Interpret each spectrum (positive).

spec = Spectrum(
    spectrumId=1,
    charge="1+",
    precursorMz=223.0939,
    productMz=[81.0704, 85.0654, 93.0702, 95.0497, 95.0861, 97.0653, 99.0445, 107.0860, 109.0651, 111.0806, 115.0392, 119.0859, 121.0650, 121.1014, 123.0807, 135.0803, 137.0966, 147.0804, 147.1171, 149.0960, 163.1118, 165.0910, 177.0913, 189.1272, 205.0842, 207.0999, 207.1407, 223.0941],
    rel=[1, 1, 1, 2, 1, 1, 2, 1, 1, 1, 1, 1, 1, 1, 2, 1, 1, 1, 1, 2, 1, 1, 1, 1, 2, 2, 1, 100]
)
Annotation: Ion formula probably C10H16NaO4+. RT 1.6 min.
Peak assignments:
- 223.0941 C10H16NaO4+ precursor
- 205.0842 C10H14NaO3+ loss of H2O
- 165.0910 C10H13O2+ loss of H3NaO2
- 149.0960 C10H13O+ loss of H3NaO3
- 147.0804 C10H11O+ loss of H5NaO3
- 137.0966 C9H13O+ loss of CH3NaO3
- 121.0650 C8H9O+
- 119.0859 C9H11+
- 115.0392 C5H7O3+
- 111.0806 C7H11O+
- 109.0651 C7H9O+
- 107.0860 C8H11+
- 99.0445 C5H7O2+
- 97.0653 C6H9O+
- 95.0861 C7H11+
- 95.0497 C6H7O+
- 93.0702 C7H9+
- 85.0654 C5H9O+
- 81.0704 C6H9+

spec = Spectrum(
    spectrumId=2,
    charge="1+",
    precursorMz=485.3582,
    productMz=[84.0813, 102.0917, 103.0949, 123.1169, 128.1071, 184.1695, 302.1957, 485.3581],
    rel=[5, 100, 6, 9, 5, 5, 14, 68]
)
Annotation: [M+H]+ of C26H48N2O6, probably CC1(C)CC(OC(=O)CCC(=O)OC2CC(C)(C)N(CCO)C(C)(C)C2)CC(C)(C)N1CCO. Class: Piperidines. RT 1.7 min.
Chance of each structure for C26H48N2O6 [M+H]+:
- CC1(C)CC(OC(=O)CCC(=O)OC2CC(C)(C)N(CCO)C(C)(C)C2)CC(C)(C)N1CCO, p=72%
- CCON1C(C)(C)CC(OC(=O)CCC(=O)OC2CC(C)(C)N(OCC)C(C)(C)C2)CC1(C)C, p=4%
- something else, p=24%
Peak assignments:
- 485.3581 C26H49N2O6+ precursor
- 302.1957 C15H28NO5+
- 184.1695 C11H22NO+
- 128.1071 C7H14NO+
- 123.1169 C9H15+
- 102.0917 C5H12NO+
- 84.0813 C5H10N+ tetrahydropyridinium (piperidine type)

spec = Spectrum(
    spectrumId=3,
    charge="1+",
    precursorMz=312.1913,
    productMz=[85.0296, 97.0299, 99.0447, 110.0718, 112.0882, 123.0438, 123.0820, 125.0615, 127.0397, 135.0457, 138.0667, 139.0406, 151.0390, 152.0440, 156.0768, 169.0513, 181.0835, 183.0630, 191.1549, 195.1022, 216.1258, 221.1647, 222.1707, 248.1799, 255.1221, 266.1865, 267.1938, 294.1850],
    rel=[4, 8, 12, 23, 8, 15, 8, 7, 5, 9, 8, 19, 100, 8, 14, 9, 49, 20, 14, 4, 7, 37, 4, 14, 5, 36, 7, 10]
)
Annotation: Losses from the precursor: CH2O2 to 266.1865. Fragments with one fitting formula: 156.0768 C6H10N3O2+, 123.0438 C7H7O2+, 99.0447 C5H7O2+. RT 1.7 min.

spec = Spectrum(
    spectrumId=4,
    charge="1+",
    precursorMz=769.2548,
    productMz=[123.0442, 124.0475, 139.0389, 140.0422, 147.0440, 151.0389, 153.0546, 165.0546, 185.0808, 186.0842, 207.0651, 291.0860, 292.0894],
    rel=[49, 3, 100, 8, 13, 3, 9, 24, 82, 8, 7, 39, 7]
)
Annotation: Ion formula probably C35H45O19+. RT 1.8 min.
Peak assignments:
- 291.0860 C15H15O6+
- 207.0651 C11H11O4+
- 185.0808 C9H13O4+
- 165.0546 C9H9O3+
- 153.0546 C8H9O3+
- 147.0440 C9H7O2+
- 139.0389 C7H7O3+
- 123.0442 C7H7O2+

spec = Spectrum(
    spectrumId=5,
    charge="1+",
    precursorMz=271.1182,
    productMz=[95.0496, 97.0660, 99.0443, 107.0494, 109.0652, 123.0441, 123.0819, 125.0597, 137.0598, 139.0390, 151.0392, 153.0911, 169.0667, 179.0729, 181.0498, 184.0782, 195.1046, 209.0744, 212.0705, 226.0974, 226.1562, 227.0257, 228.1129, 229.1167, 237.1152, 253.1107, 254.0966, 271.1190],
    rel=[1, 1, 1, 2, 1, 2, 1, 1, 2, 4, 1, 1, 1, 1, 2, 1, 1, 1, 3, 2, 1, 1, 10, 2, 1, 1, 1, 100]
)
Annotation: Losses from the precursor: HNCO to 228.1129, CH3NO to 226.0974, C6H10O4 to 125.0597, C6H10O5 to 109.0652. Fragments with one fitting formula: 139.0390 C7H7O3+, 125.0597 C7H9O2+, 123.0441 C7H7O2+, 109.0652 C7H9O+, 107.0494 C7H7O+, 99.0443 C5H7O2+, 95.0496 C6H7O+. RT 1.7 min.

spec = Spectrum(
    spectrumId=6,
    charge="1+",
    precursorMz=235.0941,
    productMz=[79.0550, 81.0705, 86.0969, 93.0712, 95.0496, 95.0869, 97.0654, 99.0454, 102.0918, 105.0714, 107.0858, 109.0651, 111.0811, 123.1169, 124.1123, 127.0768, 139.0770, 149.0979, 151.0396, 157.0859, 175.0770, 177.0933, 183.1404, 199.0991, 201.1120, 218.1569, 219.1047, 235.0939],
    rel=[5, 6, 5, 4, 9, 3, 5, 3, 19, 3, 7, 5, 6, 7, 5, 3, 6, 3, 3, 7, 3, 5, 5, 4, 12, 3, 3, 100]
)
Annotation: Fragments with one fitting formula: 157.0859 C8H13O3+, 123.1169 C9H15+, 111.0811 C7H11O+, 109.0651 C7H9O+, 107.0858 C8H11+, 102.0918 C5H12NO+, 97.0654 C6H9O+, 95.0496 C6H7O+, 86.0969 C5H12N+, 81.0705 C6H9+. Often a marker: 86.0969 (leucine or isoleucine immonium); isomers are possible. RT 1.7 min.

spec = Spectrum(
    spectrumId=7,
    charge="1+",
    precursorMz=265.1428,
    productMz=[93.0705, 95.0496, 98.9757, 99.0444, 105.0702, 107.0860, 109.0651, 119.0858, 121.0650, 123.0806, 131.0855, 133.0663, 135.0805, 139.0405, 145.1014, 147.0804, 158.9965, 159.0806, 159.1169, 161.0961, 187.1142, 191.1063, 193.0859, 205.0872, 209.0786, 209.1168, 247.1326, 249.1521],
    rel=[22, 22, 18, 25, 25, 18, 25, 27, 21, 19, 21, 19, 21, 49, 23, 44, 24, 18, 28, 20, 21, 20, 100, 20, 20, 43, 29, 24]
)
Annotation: Losses from the precursor: H2O to 247.1326, C6H10O4 to 119.0858. Fragments with one fitting formula: 159.1169 C12H15+, 145.1014 C11H13+, 131.0855 C10H11+, 121.0650 C8H9O+, 119.0858 C9H11+, 109.0651 C7H9O+, 107.0860 C8H11+, 105.0702 C8H9+, 99.0444 C5H7O2+, 95.0496 C6H7O+, 93.0705 C7H9+. RT 1.7 min.

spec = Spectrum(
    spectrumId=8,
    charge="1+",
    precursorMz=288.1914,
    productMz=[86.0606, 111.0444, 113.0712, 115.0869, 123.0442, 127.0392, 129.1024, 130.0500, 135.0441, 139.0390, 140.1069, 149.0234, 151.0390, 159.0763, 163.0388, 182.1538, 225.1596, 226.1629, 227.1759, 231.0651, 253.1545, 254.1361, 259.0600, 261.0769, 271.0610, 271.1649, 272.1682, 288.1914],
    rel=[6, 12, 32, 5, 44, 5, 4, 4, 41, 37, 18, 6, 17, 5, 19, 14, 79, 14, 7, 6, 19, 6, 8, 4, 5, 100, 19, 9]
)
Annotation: Ion C13H26N3O4+, likely [M+H]+ of C13H25N3O4; structure open. RT 1.7 min.
Chance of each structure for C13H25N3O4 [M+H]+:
- Citrulline-C7:0, CCCCCCC(=O)NC(CCCNC(N)=O)C(=O)O (in silico), p=10%
- something else, p=90%
Peak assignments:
- 288.1914 C13H26N3O4+ precursor
- 271.1649 C13H23N2O4+ loss of NH3
- 253.1545 C13H21N2O3+ loss of H2O + NH3
- 227.1759 C12H23N2O2+ loss of CH3NO2
- 225.1596 C12H21N2O2+ loss of CH5NO2
- 182.1538 C11H20NO+
- 159.0763 C6H11N2O3+
- 151.0390 C8H7O3+
- 149.0234 C8H5O3+
- 140.1069 C8H14NO+
- 139.0390 C7H7O3+
- 135.0441 C8H7O2+
- 130.0500 C5H8NO3+
- 127.0392 C6H7O3+
- 123.0442 C7H7O2+
- 115.0869 C5H11N2O+
- 113.0712 C5H9N2O+
- 111.0444 C6H7O2+
- 86.0606 C4H8NO+

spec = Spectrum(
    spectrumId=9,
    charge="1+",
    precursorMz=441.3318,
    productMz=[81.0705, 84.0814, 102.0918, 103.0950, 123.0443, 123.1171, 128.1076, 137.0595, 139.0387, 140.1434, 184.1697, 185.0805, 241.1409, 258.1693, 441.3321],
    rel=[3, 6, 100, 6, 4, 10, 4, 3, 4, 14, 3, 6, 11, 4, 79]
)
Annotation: Ion C24H45N2O5+, likely [M+H]+ of C24H44N2O5; structure open. Class: Piperidines. RT 1.8 min.
Chance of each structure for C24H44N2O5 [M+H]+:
- CC1(C)CC(OC(=O)CCC(=O)OC2CC(C)(C)N(CCO)C(C)(C)C2)CC(C)(C)N1 (in silico), p=16%
- something else, p=84%
Peak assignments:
- 441.3321 C24H45N2O5+ precursor
- 185.0805 C9H13O4+
- 140.1434 C9H18N+
- 139.0387 C7H7O3+
- 128.1076 C7H14NO+
- 123.1171 C9H15+
- 123.0443 C7H7O2+
- 102.0918 C5H12NO+
- 84.0814 C5H10N+

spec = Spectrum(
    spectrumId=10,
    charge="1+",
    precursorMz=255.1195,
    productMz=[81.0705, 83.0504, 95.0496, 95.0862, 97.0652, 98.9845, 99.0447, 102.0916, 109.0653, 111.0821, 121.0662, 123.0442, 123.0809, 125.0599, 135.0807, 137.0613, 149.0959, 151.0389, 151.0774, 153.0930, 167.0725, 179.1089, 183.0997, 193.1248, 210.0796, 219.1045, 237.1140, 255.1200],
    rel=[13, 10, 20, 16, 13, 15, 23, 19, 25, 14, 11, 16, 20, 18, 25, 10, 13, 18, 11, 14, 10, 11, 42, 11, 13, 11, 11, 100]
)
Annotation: Ion formula probably C11H20NaO5+. This ion alone may not settle the call. RT 1.6 min.

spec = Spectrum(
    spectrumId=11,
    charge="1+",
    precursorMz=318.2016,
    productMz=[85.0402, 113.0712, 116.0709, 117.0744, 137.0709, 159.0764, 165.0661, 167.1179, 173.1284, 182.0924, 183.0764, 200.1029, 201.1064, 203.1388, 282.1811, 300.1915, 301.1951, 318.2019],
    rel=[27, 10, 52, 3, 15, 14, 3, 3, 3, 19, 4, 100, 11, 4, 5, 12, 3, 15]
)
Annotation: Ion formula probably C14H28N3O5+. RT 1.7 min.
Peak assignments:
- 318.2019 C14H28N3O5+ precursor
- 300.1915 C14H26N3O4+ loss of H2O
- 282.1811 C14H24N3O3+ loss of 2 H2O
- 200.1029 C8H14N3O3+
- 159.0764 C6H11N2O3+
- 137.0709 C7H9N2O+
- 116.0709 C5H10NO2+
- 113.0712 C5H9N2O+
- 85.0402 C3H5N2O+

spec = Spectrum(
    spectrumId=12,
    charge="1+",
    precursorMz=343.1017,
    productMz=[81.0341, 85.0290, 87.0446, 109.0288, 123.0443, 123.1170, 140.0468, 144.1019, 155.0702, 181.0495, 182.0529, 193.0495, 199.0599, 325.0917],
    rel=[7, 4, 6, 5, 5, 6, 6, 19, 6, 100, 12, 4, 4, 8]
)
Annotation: [M+H-H2O]+ of C15H20O10; a weak lead is COc1cc(C(=O)OCC2OC(O)C(O)C(O)C2O)cc(OC)c1O or something close to it. RT 1.7 min.
Chance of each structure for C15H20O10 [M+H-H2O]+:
- COc1cc(C(=O)OCC2OC(O)C(O)C(O)C2O)cc(OC)c1O, p=60%
- Benzoic acid + 1O, 2MeO, O-Hex, COc1cc(C(=O)OC2OC(CO)C(O)C(O)C2O)cc(OC)c1O, p=4%
- something else, p=36%
Peak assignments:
- 325.0917 C15H17O8+ loss of H2O
- 199.0599 C9H11O5+
- 181.0495 C9H9O4+
- 155.0702 C8H11O3+
- 123.1170 C9H15+
- 123.0443 C7H7O2+
- 109.0288 C6H5O2+
- 87.0446 C4H7O2+
- 85.0290 C4H5O2+
- 81.0341 C5H5O+

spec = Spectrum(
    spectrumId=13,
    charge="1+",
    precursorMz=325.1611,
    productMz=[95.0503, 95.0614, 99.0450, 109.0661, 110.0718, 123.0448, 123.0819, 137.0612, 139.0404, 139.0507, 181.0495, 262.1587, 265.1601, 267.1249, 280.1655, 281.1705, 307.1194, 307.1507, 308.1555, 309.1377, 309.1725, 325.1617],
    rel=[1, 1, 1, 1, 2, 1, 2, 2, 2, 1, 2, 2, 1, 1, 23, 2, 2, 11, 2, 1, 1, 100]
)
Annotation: Ion C15H26NaO6+, likely [M+Na]+ of C15H26O6; structure open. This scan alone may not settle the call. RT 1.7 min.
Peak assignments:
- 325.1617 C15H26NaO6+ precursor
- 307.1507 C15H24NaO5+ loss of H2O
- 99.0450 C5H7O2+

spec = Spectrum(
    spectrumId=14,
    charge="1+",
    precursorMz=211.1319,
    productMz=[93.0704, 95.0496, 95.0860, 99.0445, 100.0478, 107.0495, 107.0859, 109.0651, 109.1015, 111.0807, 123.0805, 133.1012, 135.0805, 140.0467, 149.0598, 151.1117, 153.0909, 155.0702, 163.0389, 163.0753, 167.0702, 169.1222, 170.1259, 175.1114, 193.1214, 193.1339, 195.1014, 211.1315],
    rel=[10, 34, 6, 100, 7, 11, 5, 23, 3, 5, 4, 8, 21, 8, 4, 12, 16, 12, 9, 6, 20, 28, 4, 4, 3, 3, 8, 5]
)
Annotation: Ion C12H19O3+, likely [M+H]+ of C12H18O3; structure open. RT 1.8 min.
Peak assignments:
- 211.1315 C12H19O3+ precursor
- 195.1014 C11H15O3+ loss of CH4
- 169.1222 C10H17O2+ loss of C2H2O
- 167.0702 C9H11O3+ loss of C3H8
- 163.0753 C10H11O2+ loss of C2H8O
- 155.0702 C8H11O3+ loss of C4H8
- 153.0909 C9H13O2+ loss of C3H6O
- 151.1117 C10H15O+ loss of C2H4O2
- 149.0598 C9H9O2+ loss of C3H10O
- 133.1012 C10H13+ loss of C2H6O3
- 111.0807 C7H11O+
- 109.0651 C7H9O+
- 107.0859 C8H11+
- 107.0495 C7H7O+
- 99.0445 C5H7O2+
- 95.0860 C7H11+
- 95.0496 C6H7O+
- 93.0704 C7H9+

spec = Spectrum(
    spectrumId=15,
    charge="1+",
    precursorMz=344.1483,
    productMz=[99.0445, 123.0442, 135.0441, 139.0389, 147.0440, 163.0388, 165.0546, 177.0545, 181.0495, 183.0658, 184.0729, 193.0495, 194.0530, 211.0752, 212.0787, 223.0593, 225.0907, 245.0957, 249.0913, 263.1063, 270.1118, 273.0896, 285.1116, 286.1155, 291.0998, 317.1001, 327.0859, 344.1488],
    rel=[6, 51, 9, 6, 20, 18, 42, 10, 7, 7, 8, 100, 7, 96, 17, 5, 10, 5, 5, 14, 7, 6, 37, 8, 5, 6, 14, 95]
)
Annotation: Likely calcium adduct ion: CaC13H26N3O5+. RT 1.7 min.

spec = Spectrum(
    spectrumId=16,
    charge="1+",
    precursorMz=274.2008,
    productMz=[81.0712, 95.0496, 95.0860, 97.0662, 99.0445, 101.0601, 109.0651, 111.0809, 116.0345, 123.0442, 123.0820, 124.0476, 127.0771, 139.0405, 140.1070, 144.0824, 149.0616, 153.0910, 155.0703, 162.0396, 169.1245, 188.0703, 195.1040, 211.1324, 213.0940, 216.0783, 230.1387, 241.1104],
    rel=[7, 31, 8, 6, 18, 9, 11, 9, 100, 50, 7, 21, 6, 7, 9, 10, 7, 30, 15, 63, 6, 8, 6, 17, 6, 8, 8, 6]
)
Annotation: Ion formula probably C14H28NO4+. This scan alone may not settle the call. RT 1.8 min.
Peak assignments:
- 230.1387 C11H20NO4+ loss of C3H8
- 211.1324 C12H19O3+ loss of C2H9NO
- 140.1070 C8H14NO+
- 123.0442 C7H7O2+
- 116.0345 C4H6NO3+
- 111.0809 C7H11O+
- 109.0651 C7H9O+
- 101.0601 C5H9O2+
- 99.0445 C5H7O2+
- 95.0860 C7H11+
- 95.0496 C6H7O+

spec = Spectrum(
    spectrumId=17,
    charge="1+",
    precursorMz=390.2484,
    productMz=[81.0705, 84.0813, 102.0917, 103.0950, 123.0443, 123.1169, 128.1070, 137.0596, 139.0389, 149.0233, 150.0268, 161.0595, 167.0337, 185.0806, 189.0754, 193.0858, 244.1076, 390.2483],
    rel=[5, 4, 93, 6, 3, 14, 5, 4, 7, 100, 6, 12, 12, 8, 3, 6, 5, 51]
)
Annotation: Ion C19H36NO7+, likely [M+H]+ of C19H35NO7; structure open. RT 1.7 min.
Chance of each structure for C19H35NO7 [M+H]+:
- CC1(C)CC(OC(=O)CCC(=O)OCCOCCO)CC(C)(C)N1CCO (in silico), p=13%
- something else, p=87%
Peak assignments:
- 390.2483 C19H36NO7+ precursor
- 193.0858 C11H13O3+
- 185.0806 C9H13O4+
- 167.0337 C8H7O4+
- 161.0595 C10H9O2+
- 149.0233 C8H5O3+
- 139.0389 C7H7O3+
- 137.0596 C8H9O2+
- 128.1070 C7H14NO+
- 123.1169 C9H15+
- 102.0917 C5H12NO+
- 84.0813 C5H10N+
- 81.0705 C6H9+

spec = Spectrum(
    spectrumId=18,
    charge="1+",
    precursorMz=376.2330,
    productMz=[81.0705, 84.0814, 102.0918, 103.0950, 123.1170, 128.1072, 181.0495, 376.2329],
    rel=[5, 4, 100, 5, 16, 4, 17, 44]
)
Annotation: Formula candidates: C18H34NO7+ (score 0.87, explains 88%). Assuming C18H34NO7+: peaks explained: 181.0495 C9H9O4+, 123.1170 C9H15+, 81.0705 C6H9+. RT 1.6 min.

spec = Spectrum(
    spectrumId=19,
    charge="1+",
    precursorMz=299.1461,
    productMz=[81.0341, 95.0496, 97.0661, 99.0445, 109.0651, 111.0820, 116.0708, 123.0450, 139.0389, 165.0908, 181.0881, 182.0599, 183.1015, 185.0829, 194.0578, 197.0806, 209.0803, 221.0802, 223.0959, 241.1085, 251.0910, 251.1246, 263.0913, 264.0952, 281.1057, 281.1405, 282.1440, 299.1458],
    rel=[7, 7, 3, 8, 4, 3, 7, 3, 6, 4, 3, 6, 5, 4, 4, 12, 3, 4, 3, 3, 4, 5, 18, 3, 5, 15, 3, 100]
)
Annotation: Fragments with one fitting formula: 116.0708 C5H10NO2+, 109.0651 C7H9O+, 99.0445 C5H7O2+, 95.0496 C6H7O+, 81.0341 C5H5O+. RT 1.7 min.

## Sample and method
Listed for the study as a whole: Homo sapiens, environmental samples
MS platform: Orbitrap (Q-Exactive)
Study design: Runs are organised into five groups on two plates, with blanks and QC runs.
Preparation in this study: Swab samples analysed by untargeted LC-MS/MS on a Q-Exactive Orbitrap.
Material: swab
Repository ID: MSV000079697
